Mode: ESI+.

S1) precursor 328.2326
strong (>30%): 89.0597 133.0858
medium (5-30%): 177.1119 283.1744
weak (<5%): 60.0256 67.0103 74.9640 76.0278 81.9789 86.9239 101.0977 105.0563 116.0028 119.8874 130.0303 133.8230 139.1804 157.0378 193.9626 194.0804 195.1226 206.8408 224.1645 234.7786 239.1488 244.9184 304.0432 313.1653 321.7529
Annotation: Peaks explained: 283.1744 C12H27O7+, 133.0858 C6H13O3+, 89.0597 C4H9O2+. Tentatively CCOCCOCCOCCOCCOCCOCCO (C14H30O7, [M+NH4]+). Likely class: Organooxygen compounds. Confidence 0.60. tR 2.0 min.
Possible structures for C14H30O7 [M+NH4]+ (probability): CCOCCOCCOCCOCCOCCOCCO (0.60); none of these (0.40)

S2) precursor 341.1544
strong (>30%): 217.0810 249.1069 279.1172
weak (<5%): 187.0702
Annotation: Fragment formulas: 279.1172 C9H16N6NaO3+, 249.1069 C8H14N6NaO2+. Ion C11H22N6NaO5+, likely [M+Na]+ of C11H22N6O5; structure open. Confidence 0.77. tR 3.0 min.
Possible structures for C11H22N6O5 [M+Na]+ (probability): COCNc1nc(N(CO)COC)nc(N(CO)COC)n1 (0.20); COCN(CO)c1nc(NCO)nc(N(COC)COC)n1 (0.17); none of these (0.63)

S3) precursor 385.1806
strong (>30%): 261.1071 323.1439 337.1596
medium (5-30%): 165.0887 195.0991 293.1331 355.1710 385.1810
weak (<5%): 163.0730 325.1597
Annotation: Fragments: 355.1710 C12H24N6NaO5+, 337.1596 C12H22N6NaO4+, 323.1439 C11H20N6NaO4+, 293.1331 C10H18N6NaO3+. Tentative composition C13H26N6NaO6+. Confidence 0.67. tR 3.9 min.
Possible structures for C13H26N6O6 [M+Na]+ (probability): COCN(COC)c1nc(N(CO)CO)nc(N(COC)COC)n1 (0.32); COCN(CO)c1nc(N(CO)COC)nc(N(COC)COC)n1 (0.12); none of these (0.56)

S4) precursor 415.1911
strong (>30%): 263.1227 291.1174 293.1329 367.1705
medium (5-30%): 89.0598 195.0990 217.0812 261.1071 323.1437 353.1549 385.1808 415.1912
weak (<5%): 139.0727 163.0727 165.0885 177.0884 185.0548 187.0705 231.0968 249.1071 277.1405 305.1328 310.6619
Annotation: Main product ions: 385.1808 C13H26N6NaO6+, 367.1705 C13H24N6NaO5+, 353.1549 C12H22N6NaO5+. Tentative composition C14H28N6NaO7+. Confidence 0.58. tR 4.2 min.
Possible structures for C14H28N6O7 [M+Na]+ (probability): COCOCN(CO)c1nc(N(CO)COC)nc(N(COC)COC)n1 (0.12); COCN(CO)c1nc(N(COC)COC)nc(N(COC)COCO)n1 (in silico) (0.09); none of these (0.79)

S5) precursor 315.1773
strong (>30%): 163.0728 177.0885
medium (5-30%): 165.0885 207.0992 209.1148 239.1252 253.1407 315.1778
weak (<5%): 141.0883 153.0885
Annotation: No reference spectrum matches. No confident formula. tR 4.4 min.

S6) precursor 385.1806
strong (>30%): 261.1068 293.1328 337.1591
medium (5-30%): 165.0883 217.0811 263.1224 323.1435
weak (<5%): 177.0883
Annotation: Main product ions: 337.1591 C12H22N6NaO4+, 323.1435 C11H20N6NaO4+, 293.1328 C10H18N6NaO3+. Tentative composition C13H26N6NaO6+. Confidence 0.67. tR 4.4 min.
Possible structures for C13H26N6O6 [M+Na]+ (probability): COCN(COC)c1nc(N(CO)CO)nc(N(COC)COC)n1 (0.32); COCN(CO)c1nc(N(CO)COC)nc(N(COC)COC)n1 (0.12); none of these (0.56)

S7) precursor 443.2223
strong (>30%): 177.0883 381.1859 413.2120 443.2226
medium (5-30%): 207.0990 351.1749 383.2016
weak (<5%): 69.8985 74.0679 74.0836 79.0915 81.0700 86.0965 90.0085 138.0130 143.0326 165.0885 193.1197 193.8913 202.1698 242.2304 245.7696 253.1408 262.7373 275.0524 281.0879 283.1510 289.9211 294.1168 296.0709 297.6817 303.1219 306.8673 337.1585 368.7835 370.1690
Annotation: Assigned ions: 413.2120 C15H30N6NaO6+, 383.2016 C14H28N6NaO5+, 381.1859 C14H26N6NaO5+, 351.1749 C13H24N6NaO4+. [M+Na]+ of C16H32N6O7; a weak lead is COCOCN(COC)c1nc(N(COC)COC)nc(N(COC)COC)n1 or something close to it. Likely class: Organonitrogen compounds. Confidence 0.51. tR 5.8 min.
Possible structures for C16H32N6O7 [M+Na]+ (probability): COCOCN(COC)c1nc(N(COC)COC)nc(N(COC)COC)n1 (0.27); COCN(COC)c1nc(N(COC)COC)nc(N(COC)COCCO)n1 (in silico) (0.12); none of these (0.61)

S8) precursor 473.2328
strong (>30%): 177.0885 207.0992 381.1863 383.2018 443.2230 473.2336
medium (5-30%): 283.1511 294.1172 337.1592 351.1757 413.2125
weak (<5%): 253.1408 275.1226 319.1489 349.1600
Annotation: Tentative composition C17H34N6NaO8+. Confidence 0.67. tR 5.9 min.

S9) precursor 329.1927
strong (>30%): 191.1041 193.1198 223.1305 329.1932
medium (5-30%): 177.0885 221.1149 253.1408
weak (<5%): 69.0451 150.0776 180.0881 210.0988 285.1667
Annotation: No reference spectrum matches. No confident formula. tR 5.9 min.

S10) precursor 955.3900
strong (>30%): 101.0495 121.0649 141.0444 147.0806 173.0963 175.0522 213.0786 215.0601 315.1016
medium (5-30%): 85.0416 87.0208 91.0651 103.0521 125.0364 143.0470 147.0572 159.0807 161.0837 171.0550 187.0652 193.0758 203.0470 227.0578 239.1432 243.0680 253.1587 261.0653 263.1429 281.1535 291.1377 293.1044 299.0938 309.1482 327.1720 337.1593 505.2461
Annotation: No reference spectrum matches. No confident formula. Fragments with one fitting formula: 141.0444 C9H5N2+, 121.0649 C8H9O+. tR 6.5 min.

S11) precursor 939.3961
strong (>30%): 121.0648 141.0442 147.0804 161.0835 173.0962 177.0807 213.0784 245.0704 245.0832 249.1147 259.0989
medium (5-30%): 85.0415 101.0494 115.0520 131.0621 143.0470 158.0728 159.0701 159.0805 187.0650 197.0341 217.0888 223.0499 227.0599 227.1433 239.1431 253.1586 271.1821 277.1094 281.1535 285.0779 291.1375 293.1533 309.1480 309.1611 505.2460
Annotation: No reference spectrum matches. No confident formula. Fragments with one fitting formula: 141.0442 C9H5N2+, 121.0648 C8H9O+. tR 6.7 min.

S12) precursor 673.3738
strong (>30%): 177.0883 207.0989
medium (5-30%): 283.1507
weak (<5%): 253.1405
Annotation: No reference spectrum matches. Candidate ion formulas, none certain: C32H58NaO13+ (100% of fragment height). tR 8.1 min.

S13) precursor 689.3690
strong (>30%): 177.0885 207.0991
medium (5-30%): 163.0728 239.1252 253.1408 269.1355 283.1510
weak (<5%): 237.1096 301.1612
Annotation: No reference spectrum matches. Candidate ion formulas, none certain: C39H54NaO9+ (100% of fragment height). tR 8.2 min.

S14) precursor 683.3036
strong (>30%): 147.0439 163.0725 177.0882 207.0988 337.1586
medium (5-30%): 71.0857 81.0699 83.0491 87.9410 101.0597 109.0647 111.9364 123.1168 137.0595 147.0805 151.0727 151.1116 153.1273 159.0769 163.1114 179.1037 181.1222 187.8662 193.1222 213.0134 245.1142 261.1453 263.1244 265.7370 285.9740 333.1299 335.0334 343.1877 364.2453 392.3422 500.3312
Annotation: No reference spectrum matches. Candidate ion formulas, none certain: C35H48NaO12+ (97% of fragment height). Fragments with one fitting formula: 123.1168 C9H15+, 101.0597 C5H9O2+, 83.0491 C5H7O+, 81.0699 C6H9+, 71.0857 C5H11+. tR 8.4 min.

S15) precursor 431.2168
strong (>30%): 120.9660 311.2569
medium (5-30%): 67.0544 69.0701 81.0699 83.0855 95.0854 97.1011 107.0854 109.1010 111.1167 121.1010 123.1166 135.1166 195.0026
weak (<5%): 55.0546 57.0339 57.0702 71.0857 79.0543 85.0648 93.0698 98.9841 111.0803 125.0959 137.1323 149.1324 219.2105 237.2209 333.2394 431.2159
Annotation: Main product ions: 311.2569 C17H36NaO3+, 95.0854 C7H11+. Ion C19H37NaO7P+, likely [M+Na]+ of C19H37O7P; structure open. Likely class: Glycerophospholipids. Confidence 0.99. tR 9.0 min.

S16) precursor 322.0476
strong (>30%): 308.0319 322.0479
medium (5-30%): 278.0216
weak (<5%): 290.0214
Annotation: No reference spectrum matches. Candidate ion formulas, none certain: C15H13ClNO5+ (94% of fragment height). tR 10.1 min.

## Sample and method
Organism or sample type: Methylobacter tundripaludum
Mass spectrometer: Q-Exactive
Preparation in this study: Q-Exactive LC-MS/MS with collision energy 15 or stepped; HPLC fractions of extract re-analysed.
Genotype: wild type
Treatment: 15N-labelled nitrogen source
Project: Methylobacter Natural Product Discovery
Repository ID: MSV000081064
